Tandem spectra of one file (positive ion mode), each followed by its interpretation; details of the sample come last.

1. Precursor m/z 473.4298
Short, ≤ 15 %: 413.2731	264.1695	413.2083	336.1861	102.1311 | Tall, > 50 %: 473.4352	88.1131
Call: By mass alone: 88.1131 C5H14N+. Tentative formulas, best first: C27H57N2O4+, score 0.24. tR 2.9 min.

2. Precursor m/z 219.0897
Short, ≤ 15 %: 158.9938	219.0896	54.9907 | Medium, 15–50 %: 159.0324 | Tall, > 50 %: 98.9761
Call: Reads as metal adduct ion. tR 3.0 min.

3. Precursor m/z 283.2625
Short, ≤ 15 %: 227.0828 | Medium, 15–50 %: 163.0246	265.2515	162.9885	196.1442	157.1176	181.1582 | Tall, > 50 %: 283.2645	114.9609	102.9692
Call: Precursor loses H2O to 265.2515. Tentative composition C18H35O2+. tR 2.5 min.

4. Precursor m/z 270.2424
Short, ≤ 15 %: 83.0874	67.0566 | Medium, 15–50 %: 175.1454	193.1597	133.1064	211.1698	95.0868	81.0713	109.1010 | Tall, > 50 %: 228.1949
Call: Precursor loses C3H6 to 228.1949, C3H9N to 211.1698. By mass alone: 95.0868 C7H11+, 81.0713 C6H9+. tR 3.0 min.

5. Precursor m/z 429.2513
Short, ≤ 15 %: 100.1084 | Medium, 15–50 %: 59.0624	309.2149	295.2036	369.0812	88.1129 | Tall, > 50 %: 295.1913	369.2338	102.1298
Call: Precursor loses C2H4O2 to 369.2338. By mass alone: 88.1129 C5H14N+. tR 2.8 min.

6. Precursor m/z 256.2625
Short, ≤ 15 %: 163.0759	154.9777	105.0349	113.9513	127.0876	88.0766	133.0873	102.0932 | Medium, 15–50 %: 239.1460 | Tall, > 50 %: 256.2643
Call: Tentative composition C16H34NO+. tR 2.5 min.

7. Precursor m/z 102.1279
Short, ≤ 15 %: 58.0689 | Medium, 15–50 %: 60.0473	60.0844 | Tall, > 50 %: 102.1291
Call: Tentative composition C6H16N+. tR 3.0 min.

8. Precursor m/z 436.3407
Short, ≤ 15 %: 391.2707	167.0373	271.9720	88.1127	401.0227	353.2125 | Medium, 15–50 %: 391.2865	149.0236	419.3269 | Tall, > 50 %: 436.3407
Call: Precursor loses C2H7N to 391.2865. The ion is C26H46NO4+. Class: Benzene and substituted derivatives. A better scan would help confirm this. tR 3.0 min.

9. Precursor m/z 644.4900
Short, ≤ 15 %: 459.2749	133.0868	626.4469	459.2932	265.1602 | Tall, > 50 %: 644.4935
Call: Tentative composition C32H70NO11+. A better scan would help confirm this. tR 2.9 min.

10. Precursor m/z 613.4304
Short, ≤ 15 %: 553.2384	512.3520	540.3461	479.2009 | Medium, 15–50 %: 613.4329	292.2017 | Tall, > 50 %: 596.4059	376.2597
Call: Tentative composition C32H62NaO9+. This ion alone may not settle the call. tR 2.8 min.

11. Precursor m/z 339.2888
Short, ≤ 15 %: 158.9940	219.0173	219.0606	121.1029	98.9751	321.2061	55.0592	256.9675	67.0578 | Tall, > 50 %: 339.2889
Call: By mass alone: 121.1029 C9H13+. tR 2.8 min.

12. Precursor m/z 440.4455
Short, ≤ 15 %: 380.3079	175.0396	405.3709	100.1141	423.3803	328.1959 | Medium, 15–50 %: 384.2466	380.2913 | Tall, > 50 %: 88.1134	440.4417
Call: By mass alone: 88.1134 C5H14N+. Tentative formulas, best first: C28H58NO2+, score 0.09. tR 2.7 min.

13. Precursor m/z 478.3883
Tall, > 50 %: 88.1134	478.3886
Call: The ion is C29H52NO4+. A better scan would help confirm this. tR 2.6 min.

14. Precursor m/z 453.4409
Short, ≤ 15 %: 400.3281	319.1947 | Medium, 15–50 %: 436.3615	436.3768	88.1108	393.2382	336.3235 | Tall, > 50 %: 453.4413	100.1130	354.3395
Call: By mass alone: 100.1130 C6H14N+, 88.1108 C5H14N+. tR 2.6 min.

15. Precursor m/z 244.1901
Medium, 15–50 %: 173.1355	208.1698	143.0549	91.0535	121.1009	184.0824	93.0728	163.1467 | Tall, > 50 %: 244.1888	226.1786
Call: Precursor loses 2 H2O to 208.1698. The ion is C13H26NO3+. tR 3.0 min.

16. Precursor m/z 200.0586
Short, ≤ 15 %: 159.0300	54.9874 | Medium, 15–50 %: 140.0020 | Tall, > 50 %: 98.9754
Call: Likely calcium adduct ion: CaC7H14NO3+. tR 2.7 min.

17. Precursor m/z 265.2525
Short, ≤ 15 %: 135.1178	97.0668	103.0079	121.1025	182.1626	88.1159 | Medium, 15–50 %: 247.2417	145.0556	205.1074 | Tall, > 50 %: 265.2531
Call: Precursor loses H2O to 247.2417. Tentative composition C18H33O+. Possibly formed in the source. tR 2.8 min.

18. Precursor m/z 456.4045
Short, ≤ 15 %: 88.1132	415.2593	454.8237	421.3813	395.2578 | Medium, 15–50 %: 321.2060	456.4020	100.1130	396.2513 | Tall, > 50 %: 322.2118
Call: By mass alone: 100.1130 C6H14N+, 88.1132 C5H14N+. tR 2.9 min.

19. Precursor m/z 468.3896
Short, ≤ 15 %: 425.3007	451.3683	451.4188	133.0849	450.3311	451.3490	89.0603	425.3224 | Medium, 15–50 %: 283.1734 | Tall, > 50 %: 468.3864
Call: C24H54NO7+; most likely C24H50O7 as [M+NH4]+. No structure assigned. tR 2.9 min.
Chance of each structure for C24H50O7 [M+NH4]+: 44% Hexaethylene glycol monododecyl ether, CCCCCCCCCCCCOCCOCCOCCOCCOCCOCCO; 4% CC(C)CC(C)CC(CC(C)C)OCCOCCOCCOCCOCCOCCO; 3% CC(C)CC(C)CC(OCCOCCOCCOCCOCCOCCO)C(C)(C)C; 49% not listed

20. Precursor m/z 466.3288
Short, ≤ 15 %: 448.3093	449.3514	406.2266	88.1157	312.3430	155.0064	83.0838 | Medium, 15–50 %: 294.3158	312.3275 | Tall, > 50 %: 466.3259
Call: C23H49NO6P+; most likely C23H48NO6P as [M+H]+. No structure assigned. Class: Glycerophospholipids. A better scan would help confirm this. tR 2.9 min.

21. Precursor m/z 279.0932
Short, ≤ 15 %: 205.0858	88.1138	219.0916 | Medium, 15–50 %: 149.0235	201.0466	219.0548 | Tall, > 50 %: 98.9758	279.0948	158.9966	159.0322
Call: Precursor loses C6H6 to 201.0466. The ion is C18H16OP+. Some main peaks are unassigned, so the spectrum may be mixed. tR 2.9 min.

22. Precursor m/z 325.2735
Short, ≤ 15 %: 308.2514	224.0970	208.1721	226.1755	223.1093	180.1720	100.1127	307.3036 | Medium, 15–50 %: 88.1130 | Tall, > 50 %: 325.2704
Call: Tentative composition C18H38NaO3+. This ion alone may not settle the call. tR 2.8 min.

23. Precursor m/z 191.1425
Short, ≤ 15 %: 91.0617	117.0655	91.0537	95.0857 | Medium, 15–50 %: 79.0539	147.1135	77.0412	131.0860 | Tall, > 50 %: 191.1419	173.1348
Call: Tentative composition C13H19O+. tR 3.0 min.

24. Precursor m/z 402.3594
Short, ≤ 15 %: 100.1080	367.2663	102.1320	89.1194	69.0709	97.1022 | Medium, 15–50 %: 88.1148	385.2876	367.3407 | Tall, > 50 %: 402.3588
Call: By mass alone: 97.1022 C7H13+, 69.0709 C5H9+. tR 2.8 min.

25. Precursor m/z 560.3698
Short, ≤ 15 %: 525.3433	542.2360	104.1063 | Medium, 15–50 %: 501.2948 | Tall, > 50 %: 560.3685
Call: Precursor loses C3H9N to 501.2948. C27H56NNaO7P+; most likely C27H56NO7P as [M+Na]+. No structure assigned. Class: Glycerophospholipids. A better scan would help confirm this. tR 2.9 min.

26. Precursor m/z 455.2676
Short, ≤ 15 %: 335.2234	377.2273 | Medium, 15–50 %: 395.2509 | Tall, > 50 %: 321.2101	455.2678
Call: Tentative formulas, best first: C30H35N2O2+, score 0.20. tR 2.8 min.

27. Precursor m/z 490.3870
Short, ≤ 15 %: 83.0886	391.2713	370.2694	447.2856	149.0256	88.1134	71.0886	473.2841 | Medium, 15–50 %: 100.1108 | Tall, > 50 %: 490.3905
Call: C30H52NO4+; most likely C30H51NO4 as [M+H]+. No structure assigned. Class: Steroids and steroid derivatives. A better scan would help confirm this. tR 2.8 min.

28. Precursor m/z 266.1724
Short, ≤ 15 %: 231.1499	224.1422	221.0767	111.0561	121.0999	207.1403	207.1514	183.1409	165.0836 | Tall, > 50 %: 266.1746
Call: The ion is C13H25NNaO3+. This ion alone may not settle the call. tR 3.0 min.

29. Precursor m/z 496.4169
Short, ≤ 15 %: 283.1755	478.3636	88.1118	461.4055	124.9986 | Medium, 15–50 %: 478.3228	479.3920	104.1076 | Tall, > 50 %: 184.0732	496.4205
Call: Precursor loses NH3 to 479.3920. By mass alone: 104.1076 C5H14NO+, 88.1118 C5H14N+. Commonly read as 104.1076 (choline), though other structures fit. tR 2.6 min.

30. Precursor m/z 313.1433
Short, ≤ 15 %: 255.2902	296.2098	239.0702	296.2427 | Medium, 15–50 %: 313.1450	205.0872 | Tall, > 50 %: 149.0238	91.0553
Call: [M+H]+ of C19H20O4; probably Benzyl butyl phthalate, CCCCOC(=O)c1ccccc1C(=O)OCc1ccccc1 or a near isomer. Class: Benzene and substituted derivatives. tR 2.9 min.
Chance of each structure for C19H20O4 [M+H]+: 44% Benzyl butyl phthalate, CCCCOC(=O)c1ccccc1C(=O)OCc1ccccc1; 56% not listed

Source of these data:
Organism: Mus musculus
This injection: enos background: +/+; material: plasma; genotype: db/db; health: diabetic
Dataset: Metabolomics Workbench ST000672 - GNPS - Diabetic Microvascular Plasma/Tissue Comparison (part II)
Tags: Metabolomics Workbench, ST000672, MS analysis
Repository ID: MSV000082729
